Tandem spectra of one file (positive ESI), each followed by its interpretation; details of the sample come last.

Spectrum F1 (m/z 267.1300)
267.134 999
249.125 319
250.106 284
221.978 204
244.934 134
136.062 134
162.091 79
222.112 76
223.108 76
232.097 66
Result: No confident formula. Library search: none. RT 147 s.

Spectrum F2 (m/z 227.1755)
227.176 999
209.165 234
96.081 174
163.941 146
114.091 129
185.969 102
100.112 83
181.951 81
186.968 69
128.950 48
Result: Ion formula probably C12H23N2O2+. RT 148 s.

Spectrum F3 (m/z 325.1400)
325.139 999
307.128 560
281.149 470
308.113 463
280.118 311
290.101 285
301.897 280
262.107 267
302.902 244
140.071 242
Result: C15H21N2O6+; most likely C15H20N2O6 as [M+H]+. No structure assigned. RT 149 s.
Peaks:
325.139: C15H21N2O6+ (precursor)
308.113: C15H18NO6+ (loss of NH3)
307.128: C15H19N2O5+ (loss of H2O)
290.101: C15H16NO5+ (loss of H2O + NH3)
281.149: C14H21N2O4+ (loss of CO2)
280.118: C14H18NO5+ (loss of CH3NO)
262.107: C14H16NO4+ (loss of CH5NO2)
140.071: C7H10NO2+

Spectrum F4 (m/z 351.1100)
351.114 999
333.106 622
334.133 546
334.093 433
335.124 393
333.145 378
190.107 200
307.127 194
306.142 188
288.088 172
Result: No confident formula. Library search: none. RT 149 s.

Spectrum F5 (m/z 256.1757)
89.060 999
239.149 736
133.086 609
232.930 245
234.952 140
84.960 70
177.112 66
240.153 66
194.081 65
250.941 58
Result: Likely pentaethylene glycol, OCCOCCOCCOCCOCCO (C10H22O6, [M+NH4]+). RT 149 s.
Chance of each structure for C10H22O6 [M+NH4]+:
pentaethylene glycol, OCCOCCOCCOCCOCCO: 0.79
not listed: 0.21
Peaks:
239.149: C10H23O6+ (loss of NH3)
177.112: C8H17O4+ from *CCOCCOCCOCCO
133.086: C6H13O3+ from *CCOCCOCCO
89.060: C4H9O2+ from *CCOCCO

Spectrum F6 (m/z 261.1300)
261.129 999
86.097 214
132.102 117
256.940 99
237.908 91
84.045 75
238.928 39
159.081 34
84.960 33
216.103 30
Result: No confident formula. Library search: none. RT 150 s.

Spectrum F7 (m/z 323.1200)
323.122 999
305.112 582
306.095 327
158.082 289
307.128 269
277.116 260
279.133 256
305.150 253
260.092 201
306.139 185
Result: Precursor loses NH3 to 306.095, CH2O2 to 277.116. Small ions: 158.082 C7H12NO3+. Candidate ion formulas, none certain: C13H20N2NaO6+, score 0.18. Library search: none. RT 150 s.

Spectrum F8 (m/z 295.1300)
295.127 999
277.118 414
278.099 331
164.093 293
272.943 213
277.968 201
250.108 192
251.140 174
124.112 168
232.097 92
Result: Precursor loses CO2 to 251.140, CH3NO to 250.108. Small ions: 124.112 C8H14N+. No confident formula. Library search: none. RT 150 s.

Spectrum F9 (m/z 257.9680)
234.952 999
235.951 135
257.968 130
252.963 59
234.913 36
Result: Reads as inorganic or metal-containing ion. This scan alone may not settle the call. RT 151 s.

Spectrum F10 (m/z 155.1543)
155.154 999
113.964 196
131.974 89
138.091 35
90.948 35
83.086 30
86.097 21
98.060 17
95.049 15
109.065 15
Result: The ion is C9H19N2+. This scan alone may not settle the call. RT 152 s.

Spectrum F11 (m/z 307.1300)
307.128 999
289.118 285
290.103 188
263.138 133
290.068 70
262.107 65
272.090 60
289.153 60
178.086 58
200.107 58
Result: Ion formula probably C15H19N2O5+. This scan alone may not settle the call. RT 152 s.
Peaks:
307.128: C15H19N2O5+ (precursor)
290.103: C15H16NO5+ (loss of NH3)
289.118: C15H17N2O4+ (loss of H2O)
263.138: C14H19N2O3+ (loss of CO2)
262.107: C14H16NO4+ (loss of CH3NO)
200.107: C13H14NO+
178.086: C10H12NO2+

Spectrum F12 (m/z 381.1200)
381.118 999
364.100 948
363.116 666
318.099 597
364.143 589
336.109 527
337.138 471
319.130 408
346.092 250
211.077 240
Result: No confident formula. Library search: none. RT 153 s.

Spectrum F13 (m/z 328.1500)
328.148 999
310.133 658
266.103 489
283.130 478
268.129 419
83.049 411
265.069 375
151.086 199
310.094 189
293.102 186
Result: Precursor loses C2H4O2 to 268.129. Small ions: 83.049 C5H7O+. No confident formula. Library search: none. RT 153 s.

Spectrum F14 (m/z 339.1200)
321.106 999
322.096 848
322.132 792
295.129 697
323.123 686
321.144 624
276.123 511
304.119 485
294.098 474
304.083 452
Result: Precursor loses H2O + NH3 to 304.083. No confident formula. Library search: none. RT 156 s.

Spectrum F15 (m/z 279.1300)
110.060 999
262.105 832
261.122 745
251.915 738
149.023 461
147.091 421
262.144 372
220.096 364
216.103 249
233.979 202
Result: Precursor loses NH3 to 262.105. Small ions: 110.060 C6H8NO+. Candidate ion formulas, none certain: C12H20N2NaO4+, score 0.14. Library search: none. RT 158 s.

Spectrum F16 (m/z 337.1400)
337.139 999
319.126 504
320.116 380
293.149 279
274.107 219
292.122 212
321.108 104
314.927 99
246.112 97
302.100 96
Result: Ion formula probably C16H21N2O6+. The call may need more than this one scan. RT 158 s.
Peaks:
337.139: C16H21N2O6+ (precursor)
321.108: C15H17N2O6+ (loss of CH4)
293.149: C15H21N2O4+ (loss of CO2)
274.107: C15H16NO4+ (loss of CH5NO2)
246.112: C14H16NO3+ (loss of C2H5NO3)

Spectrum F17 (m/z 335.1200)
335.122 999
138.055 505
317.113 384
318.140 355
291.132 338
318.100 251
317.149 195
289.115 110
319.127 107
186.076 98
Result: Precursor loses CH2O2 to 289.115. Small ions: 138.055 C7H8NO2+. No confident formula. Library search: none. RT 160 s.

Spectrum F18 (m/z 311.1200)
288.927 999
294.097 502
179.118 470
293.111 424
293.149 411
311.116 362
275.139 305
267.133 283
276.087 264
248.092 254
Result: No confident formula. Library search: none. RT 162 s.

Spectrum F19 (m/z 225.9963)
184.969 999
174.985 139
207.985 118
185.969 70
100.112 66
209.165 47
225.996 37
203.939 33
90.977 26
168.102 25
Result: Reads as inorganic or metal-containing ion. RT 163 s.

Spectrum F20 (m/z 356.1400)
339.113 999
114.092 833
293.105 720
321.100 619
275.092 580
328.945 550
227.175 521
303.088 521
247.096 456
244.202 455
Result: Ion formula probably C19H19FN3O3+. RT 164 s.
Peaks:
339.113: C19H16FN2O3+ (loss of NH3)
293.105: C18H15NO3+•
247.096: C12H13N3O3+•
114.092: C6H12NO+

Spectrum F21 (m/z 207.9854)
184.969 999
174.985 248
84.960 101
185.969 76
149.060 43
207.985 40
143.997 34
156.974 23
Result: Reads as inorganic or metal-containing ion. RT 164 s.

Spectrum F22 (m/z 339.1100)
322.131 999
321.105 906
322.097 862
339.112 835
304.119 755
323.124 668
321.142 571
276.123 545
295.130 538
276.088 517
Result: No confident formula. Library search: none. RT 164 s.

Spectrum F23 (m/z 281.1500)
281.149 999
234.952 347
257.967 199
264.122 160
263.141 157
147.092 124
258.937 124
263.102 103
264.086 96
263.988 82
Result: Ion formula probably C14H21N2O4+. This scan alone may not settle the call. RT 165 s.

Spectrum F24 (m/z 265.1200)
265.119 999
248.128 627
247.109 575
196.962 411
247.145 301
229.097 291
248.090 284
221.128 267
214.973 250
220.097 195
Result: C13H17N2O4+; most likely C13H16N2O4 as [M+H]+. No structure assigned. RT 167 s.

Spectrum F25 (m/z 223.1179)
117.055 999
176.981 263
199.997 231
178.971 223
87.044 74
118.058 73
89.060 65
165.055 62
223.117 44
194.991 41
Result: Ion formula probably C9H19O6+. Another ion of the same compound would help confirm this. RT 168 s.
Peaks:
223.117: C9H19O6+ (precursor)
117.055: C5H9O3+
89.060: C4H9O2+
87.044: C4H7O2+

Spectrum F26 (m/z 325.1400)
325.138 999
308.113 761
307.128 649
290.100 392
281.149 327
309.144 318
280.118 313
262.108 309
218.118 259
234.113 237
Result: C15H21N2O6+; most likely C15H20N2O6 as [M+H]+. No structure assigned. RT 169 s.
Peaks:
325.138: C15H21N2O6+ (precursor)
308.113: C15H18NO6+ (loss of NH3)
307.128: C15H19N2O5+ (loss of H2O)
281.149: C14H21N2O4+ (loss of CO2)
280.118: C14H18NO5+ (loss of CH3NO)
262.108: C14H16NO4+ (loss of CH5NO2)
234.113: C13H16NO3+ (loss of C2H5NO3)
218.118: C13H16NO2+

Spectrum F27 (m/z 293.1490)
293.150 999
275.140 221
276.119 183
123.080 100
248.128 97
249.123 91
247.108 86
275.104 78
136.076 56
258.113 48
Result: C15H21N2O4+; most likely C15H20N2O4 as [M+H]+. No structure assigned. RT 170 s.
Peaks:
293.150: C15H21N2O4+ (precursor)
275.140: C15H19N2O3+ (loss of H2O)
258.113: C15H16NO3+ (loss of H2O + NH3)
249.123: C13H17N2O3+ (loss of C2H4O)
248.128: C14H18NO3+ (loss of CH3NO)
247.108: C13H15N2O3+ (loss of C2H6O)
136.076: C8H10NO+
123.080: C8H11O+

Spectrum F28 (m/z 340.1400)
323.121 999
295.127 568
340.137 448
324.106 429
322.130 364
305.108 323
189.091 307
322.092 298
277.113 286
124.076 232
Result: The ion is C16H22NO7+. RT 170 s.
Peaks:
340.137: C16H22NO7+ (precursor)
322.130: C16H20NO6+ (loss of H2O)
189.091: C12H13O2+

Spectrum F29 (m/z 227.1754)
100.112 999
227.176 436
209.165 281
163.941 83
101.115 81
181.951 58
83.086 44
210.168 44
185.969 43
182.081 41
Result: C12H23N2O2+; most likely C12H22N2O2 as [M+H]+. No structure assigned. This scan alone may not settle the call. RT 171 s.
Chance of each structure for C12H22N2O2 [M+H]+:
1,8-diazacyclotetradecane-2,7-dione, O=C1CCCCC(=O)NCCCCCCN1: 0.39
not listed: 0.61
Peaks:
227.176: C12H23N2O2+ (precursor)
209.165: C12H21N2O+ (loss of H2O)
100.112: C6H14N+
83.086: C6H11+

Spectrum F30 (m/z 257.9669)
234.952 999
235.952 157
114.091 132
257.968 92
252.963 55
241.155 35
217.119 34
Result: Reads as inorganic or metal-containing ion. This scan alone may not settle the call. RT 171 s.

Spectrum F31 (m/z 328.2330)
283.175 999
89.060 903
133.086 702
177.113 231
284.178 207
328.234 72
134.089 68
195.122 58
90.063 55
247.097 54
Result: [M+NH4]+ of C14H30O7; best candidate, uncertain: CCOCCOCCOCCOCCOCCOCCO. Likely class: Organooxygen compounds. RT 174 s.
Chance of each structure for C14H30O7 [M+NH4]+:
CCOCCOCCOCCOCCOCCOCCO: 0.61
not listed: 0.39
Peaks:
328.234: C14H34NO7+ (precursor)
283.175: C12H27O7+ (loss of C2H7N)
195.122: C8H19O5+
177.113: C8H17O4+
133.086: C6H13O3+
89.060: C4H9O2+

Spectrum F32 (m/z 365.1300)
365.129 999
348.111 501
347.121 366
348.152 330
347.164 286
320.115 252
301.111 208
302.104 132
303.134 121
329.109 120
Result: Reads as metal adduct ion. RT 175 s.

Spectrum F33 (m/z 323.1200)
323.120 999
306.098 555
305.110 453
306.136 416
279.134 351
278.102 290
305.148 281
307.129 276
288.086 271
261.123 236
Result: Precursor loses H2O to 305.110. No confident formula. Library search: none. RT 176 s.

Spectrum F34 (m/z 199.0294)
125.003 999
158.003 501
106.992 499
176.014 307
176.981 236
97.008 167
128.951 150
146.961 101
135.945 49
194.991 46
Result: Reads as inorganic or metal-containing ion. This scan alone may not settle the call. RT 176 s.

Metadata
Source given for the study: environmental samples
Acquired on: Q Exactive
Preparation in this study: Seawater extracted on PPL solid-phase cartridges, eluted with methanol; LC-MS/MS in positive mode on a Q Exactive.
Run details: material: seawater dissolved organic matter; method: positive mode; extract: PPL solid-phase extraction
Title: Marine DOM Hawaii K-Bay Survey
